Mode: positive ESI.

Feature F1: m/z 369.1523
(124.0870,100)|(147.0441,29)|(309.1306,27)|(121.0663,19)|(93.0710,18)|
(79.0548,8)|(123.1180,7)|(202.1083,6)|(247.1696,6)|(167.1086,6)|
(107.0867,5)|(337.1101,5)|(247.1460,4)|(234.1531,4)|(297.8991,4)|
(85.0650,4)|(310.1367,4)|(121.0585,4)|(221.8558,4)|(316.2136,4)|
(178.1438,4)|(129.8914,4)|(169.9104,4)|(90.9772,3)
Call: Ion formula probably C16H26NaO8+. This scan alone may not settle the call. Elutes at 4.0 min.

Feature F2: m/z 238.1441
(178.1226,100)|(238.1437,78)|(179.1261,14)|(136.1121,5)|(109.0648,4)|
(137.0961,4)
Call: Ion C13H20NO3+, likely [M+H]+ of C13H19NO3; structure open. Elutes at 4.0 min.
Peak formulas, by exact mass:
- 136.1121: C9H14N+
- 178.1226: C11H16NO+
- 238.1437: C13H20NO3+ (precursor)

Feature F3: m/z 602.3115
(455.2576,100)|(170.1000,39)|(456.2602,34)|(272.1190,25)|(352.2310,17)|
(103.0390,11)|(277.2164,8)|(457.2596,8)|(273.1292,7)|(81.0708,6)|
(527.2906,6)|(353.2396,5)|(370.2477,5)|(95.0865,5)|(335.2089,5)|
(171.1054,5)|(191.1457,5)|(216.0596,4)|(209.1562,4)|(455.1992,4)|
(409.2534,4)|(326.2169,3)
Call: Ion formula probably C28H48N3O9S+. This ion alone may not settle the call. Elutes at 4.0 min.
Peak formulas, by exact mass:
- 81.0708: C6H9+
- 95.0865: C7H11+
- 103.0390: C4H7O3+
- 170.1000: C9H16NS+
- 191.1457: C10H23OS+
- 216.0596: C11H10N3S+
- 272.1190: C18H14N3+
- 277.2164: C18H29O2+
- 370.2477: C22H32N3O2+
- 455.2576: C23H39N2O5S+

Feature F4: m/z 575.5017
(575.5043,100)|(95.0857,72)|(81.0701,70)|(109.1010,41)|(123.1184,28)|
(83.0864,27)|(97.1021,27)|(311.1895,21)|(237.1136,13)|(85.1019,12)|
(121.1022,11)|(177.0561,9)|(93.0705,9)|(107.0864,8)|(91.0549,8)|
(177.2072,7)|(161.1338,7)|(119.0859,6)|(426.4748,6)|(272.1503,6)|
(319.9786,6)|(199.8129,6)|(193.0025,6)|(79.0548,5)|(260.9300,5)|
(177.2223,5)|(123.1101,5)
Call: Ion C37H67O4+, likely [M+H-H2O]+ of C37H68O5; structure open. Class: Glycerolipids. This scan alone may not settle the call. Elutes at 4.0 min.
Peak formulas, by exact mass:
- 79.0548: C6H7+
- 81.0701: C6H9+
- 83.0864: C6H11+
- 85.1019: C6H13+
- 91.0549: C7H7+
- 93.0705: C7H9+
- 95.0857: C7H11+
- 97.1021: C7H13+
- 107.0864: C8H11+
- 109.1010: C8H13+
- 119.0859: C9H11+
- 121.1022: C9H13+
- 237.1136: C13H17O4+
- 575.5043: C37H67O4+ (precursor)

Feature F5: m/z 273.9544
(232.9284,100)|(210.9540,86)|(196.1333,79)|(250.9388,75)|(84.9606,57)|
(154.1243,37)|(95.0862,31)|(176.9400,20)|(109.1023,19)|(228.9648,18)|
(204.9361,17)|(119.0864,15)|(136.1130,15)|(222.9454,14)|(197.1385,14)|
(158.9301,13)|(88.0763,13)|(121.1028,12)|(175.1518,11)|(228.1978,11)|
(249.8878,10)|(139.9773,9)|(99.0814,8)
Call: Reads as inorganic or metal-containing ion. This scan alone may not settle the call. Elutes at 4.0 min.

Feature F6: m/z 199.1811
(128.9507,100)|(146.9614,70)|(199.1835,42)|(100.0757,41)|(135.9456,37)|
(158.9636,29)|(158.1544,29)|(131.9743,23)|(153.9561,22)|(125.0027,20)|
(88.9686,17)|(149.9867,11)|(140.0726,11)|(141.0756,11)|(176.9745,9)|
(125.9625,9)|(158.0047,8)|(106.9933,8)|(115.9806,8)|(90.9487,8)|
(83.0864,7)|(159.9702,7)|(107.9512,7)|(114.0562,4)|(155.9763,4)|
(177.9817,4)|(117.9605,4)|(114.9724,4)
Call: Ion formula C11H23N2O+; adduct and structure open. This ion alone may not settle the call. Some main peaks are unassigned, so the spectrum may be mixed. Elutes at 4.0 min.

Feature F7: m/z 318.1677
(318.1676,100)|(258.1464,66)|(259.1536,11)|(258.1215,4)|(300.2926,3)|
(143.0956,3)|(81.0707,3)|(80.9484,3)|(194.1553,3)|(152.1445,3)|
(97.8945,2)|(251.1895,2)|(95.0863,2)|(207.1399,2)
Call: Ion C16H25NNaO4+, likely [M+Na]+ of C16H25NO4; structure open. Elutes at 4.1 min.
Peak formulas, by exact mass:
- 81.0707: C6H9+
- 258.1464: C14H21NNaO2+
- 259.1536: C14H22NNaO2+•
- 318.1676: C16H25NNaO4+ (precursor)

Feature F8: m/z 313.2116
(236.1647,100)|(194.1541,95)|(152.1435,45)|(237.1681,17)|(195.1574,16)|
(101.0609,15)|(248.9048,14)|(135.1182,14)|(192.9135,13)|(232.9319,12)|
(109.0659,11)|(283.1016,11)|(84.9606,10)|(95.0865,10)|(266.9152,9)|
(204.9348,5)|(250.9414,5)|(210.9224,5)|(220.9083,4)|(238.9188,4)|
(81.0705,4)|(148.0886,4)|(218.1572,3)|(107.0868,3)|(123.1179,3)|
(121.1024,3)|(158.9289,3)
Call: Formula candidates: C16H29N2O4+ 0.10. By mass alone: 152.1435 C10H18N+, 95.0865 C7H11+. Elutes at 4.1 min.

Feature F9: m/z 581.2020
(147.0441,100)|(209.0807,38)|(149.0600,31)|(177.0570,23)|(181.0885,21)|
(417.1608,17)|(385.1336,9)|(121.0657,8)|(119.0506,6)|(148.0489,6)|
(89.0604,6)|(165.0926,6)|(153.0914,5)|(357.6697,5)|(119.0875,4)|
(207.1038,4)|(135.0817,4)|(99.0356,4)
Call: Ion formula probably C31H33O11+. Elutes at 4.1 min.
Peak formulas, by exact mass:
- 89.0604: C4H9O2+
- 121.0657: C8H9O+
- 147.0441: C9H7O2+
- 149.0600: C9H9O2+
- 153.0914: C9H13O2+
- 209.0807: C11H13O4+

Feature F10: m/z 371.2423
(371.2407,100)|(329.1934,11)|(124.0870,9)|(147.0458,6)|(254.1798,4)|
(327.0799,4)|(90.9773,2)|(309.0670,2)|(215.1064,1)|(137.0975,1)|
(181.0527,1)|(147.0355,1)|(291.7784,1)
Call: Ion formula probably C18H36NaO6+. This ion alone may not settle the call. Elutes at 4.1 min.

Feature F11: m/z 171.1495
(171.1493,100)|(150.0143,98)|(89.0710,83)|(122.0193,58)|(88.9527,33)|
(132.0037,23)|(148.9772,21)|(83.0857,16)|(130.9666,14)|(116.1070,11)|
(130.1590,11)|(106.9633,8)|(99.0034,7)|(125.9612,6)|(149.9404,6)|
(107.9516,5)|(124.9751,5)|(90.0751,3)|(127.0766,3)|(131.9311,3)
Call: Ion formula probably C9H19N2O+. Possibly formed in the source. Some main peaks are unassigned, so the spectrum may be mixed. Elutes at 4.1 min.

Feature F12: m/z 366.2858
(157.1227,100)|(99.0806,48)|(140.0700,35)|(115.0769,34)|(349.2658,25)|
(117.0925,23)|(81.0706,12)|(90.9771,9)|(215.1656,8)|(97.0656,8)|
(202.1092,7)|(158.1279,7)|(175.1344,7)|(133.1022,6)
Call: Ion formula probably C18H40NO6+. Elutes at 4.1 min.
Peak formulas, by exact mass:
- 81.0706: C6H9+
- 97.0656: C6H9O+
- 99.0806: C6H11O+
- 157.1227: C9H17O2+

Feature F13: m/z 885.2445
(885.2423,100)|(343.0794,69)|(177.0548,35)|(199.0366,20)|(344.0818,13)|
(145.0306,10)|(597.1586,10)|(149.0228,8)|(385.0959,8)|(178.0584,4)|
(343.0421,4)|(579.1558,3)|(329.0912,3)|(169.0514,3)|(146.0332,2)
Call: [M+Na]+ of C40H46O21; a weak lead is COc1cc(C=CC(=O)OCC2OC(COC(C)=O)(OC3OC(COC(C)=O)C(O)C(OC(C)=O)C3OC(C)=O)C(OC(=O)C=Cc3ccc(O)c(OC)c3)C2O)ccc1O or something close to it. Class: Carboxylic acids and derivatives. Elutes at 4.1 min.
Possible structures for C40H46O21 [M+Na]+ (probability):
- COc1cc(C=CC(=O)OCC2OC(COC(C)=O)(OC3OC(COC(C)=O)C(OC(C)=O)C(O)C3OC(C)=O)C(OC(=O)C=Cc3ccc(O)c(OC)c3)C2O)ccc1O (0.30)
- COc1cc(C=CC(=O)OCC2OC(COC(C)=O)(OC3OC(COC(C)=O)C(O)C(OC(C)=O)C3OC(C)=O)C(OC(=O)C=Cc3ccc(O)c(OC)c3)C2O)ccc1O (0.19)
- COc1cc(C=CC(=O)OCC2OC(COC(C)=O)(OC3OC(COC(C)=O)C(OC(C)=O)C(OC(C)=O)C3O)C(OC(=O)C=Cc3ccc(O)c(OC)c3)C2O)ccc1O (0.12)
- COc1cc(C=CC(=O)OCC2OC(CO)(OC3OC(COC(C)=O)C(OC(C)=O)C(OC(C)=O)C3OC(C)=O)C(OC(=O)C=Cc3ccc(O)c(OC)c3)C2O)ccc1O (0.06)
- other (0.33)
Peak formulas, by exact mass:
- 149.0228: C8H5O3+
- 177.0548: C10H9O3+
- 199.0366: C10H8NaO3+
- 343.0421: C15H12NaO8+
- 885.2423: C40H46NaO21+ (precursor)

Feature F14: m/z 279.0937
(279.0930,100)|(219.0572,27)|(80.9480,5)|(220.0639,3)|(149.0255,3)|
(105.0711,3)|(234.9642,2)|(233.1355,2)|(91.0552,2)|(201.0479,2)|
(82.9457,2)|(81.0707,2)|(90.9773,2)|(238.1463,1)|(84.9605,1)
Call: Ion formula probably C18H16OP+. Elutes at 4.1 min.

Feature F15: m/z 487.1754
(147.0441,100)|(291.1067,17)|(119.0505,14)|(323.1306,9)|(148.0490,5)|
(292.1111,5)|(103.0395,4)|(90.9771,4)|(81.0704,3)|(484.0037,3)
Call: Ion C29H27O7+, likely [M+H]+ of C29H26O7; structure open. This scan alone may not settle the call. Elutes at 4.1 min.
Peak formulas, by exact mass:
- 103.0395: C4H7O3+
- 147.0441: C9H7O2+

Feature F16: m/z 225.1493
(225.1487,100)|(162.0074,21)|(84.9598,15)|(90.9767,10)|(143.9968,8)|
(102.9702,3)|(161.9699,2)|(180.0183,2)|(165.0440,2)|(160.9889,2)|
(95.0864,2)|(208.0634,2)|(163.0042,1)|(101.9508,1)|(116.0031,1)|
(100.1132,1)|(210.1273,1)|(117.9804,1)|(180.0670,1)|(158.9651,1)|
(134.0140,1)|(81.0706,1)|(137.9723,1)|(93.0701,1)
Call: Ion formula probably C13H21O3+. This scan alone may not settle the call. Elutes at 4.1 min.

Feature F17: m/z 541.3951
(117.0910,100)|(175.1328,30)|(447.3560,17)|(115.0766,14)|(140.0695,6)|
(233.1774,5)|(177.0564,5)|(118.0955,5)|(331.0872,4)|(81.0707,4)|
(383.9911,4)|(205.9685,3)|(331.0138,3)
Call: [M+H]+ of C27H56O10, probably PPG (9), CC(O)COC(C)COC(C)COC(C)COC(C)COC(C)COC(C)COC(C)COC(C)CO. Class: Organooxygen compounds. This scan alone may not settle the call. Elutes at 4.1 min.
Possible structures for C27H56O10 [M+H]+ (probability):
- PPG (9), CC(O)COC(C)COC(C)COC(C)COC(C)COC(C)COC(C)COC(C)COC(C)CO (0.73)
- other (0.27)
Peak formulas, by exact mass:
- 117.0910: C6H13O2+
- 175.1328: C9H19O3+

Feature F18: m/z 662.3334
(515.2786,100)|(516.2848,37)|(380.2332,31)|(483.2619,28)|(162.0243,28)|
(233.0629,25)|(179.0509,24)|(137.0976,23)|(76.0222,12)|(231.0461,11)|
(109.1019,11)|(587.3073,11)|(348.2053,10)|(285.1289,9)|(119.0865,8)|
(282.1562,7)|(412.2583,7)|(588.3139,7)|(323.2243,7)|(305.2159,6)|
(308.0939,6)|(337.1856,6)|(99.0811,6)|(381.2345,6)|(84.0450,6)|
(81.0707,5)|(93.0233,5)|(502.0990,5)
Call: Ion formula probably C30H52N3O11S+. Elutes at 4.2 min.
Peak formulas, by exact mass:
- 76.0222: C2H6NS+
- 81.0707: C6H9+
- 84.0450: C4H6NO+
- 99.0811: C6H11O+
- 109.1019: C8H13+
- 119.0865: C9H11+
- 162.0243: C8H6N2S+•
- 179.0509: C8H9N3S+•
- 231.0461: C4H11N2O9+
- 282.1562: C11H24NO7+
- 305.2159: C16H33O3S+
- 323.2243: C16H35O4S+
- 337.1856: C15H29O8+

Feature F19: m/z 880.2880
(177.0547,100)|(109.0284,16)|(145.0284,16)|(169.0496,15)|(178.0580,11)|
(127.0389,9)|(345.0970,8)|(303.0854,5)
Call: [M+NH4]+ of C40H46O21; a weak lead is COc1cc(C=CC(=O)OCC2OC(COC(C)=O)(OC3OC(COC(C)=O)C(O)C(OC(C)=O)C3OC(C)=O)C(OC(=O)C=Cc3ccc(O)c(OC)c3)C2O)ccc1O or something close to it. Class: Carboxylic acids and derivatives. Elutes at 4.2 min.
Possible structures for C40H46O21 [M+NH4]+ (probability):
- COc1cc(C=CC(=O)OCC2OC(COC(C)=O)(OC3OC(COC(C)=O)C(OC(C)=O)C(O)C3OC(C)=O)C(OC(=O)C=Cc3ccc(O)c(OC)c3)C2O)ccc1O (0.30)
- COc1cc(C=CC(=O)OCC2OC(COC(C)=O)(OC3OC(COC(C)=O)C(O)C(OC(C)=O)C3OC(C)=O)C(OC(=O)C=Cc3ccc(O)c(OC)c3)C2O)ccc1O (0.19)
- COc1cc(C=CC(=O)OCC2OC(COC(C)=O)(OC3OC(COC(C)=O)C(OC(C)=O)C(OC(C)=O)C3O)C(OC(=O)C=Cc3ccc(O)c(OC)c3)C2O)ccc1O (0.09)
- other (0.42)
Peak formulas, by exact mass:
- 109.0284: C6H5O2+
- 127.0389: C6H7O3+
- 145.0284: C9H5O2+
- 169.0496: C8H9O4+
- 177.0547: C10H9O3+
- 303.0854: C16H15O6+
- 345.0970: C18H17O7+

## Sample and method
Source: Zea mays with Bacillus subtilis
Mass spectrometer: Q-Exactive
Preparation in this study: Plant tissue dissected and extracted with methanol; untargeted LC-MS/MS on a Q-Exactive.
Extract: methanol
Material: corn plant tissue
Treatment: Bacillus subtilis inoculation
Data set: Corn-Bacillus Interaction V
Repository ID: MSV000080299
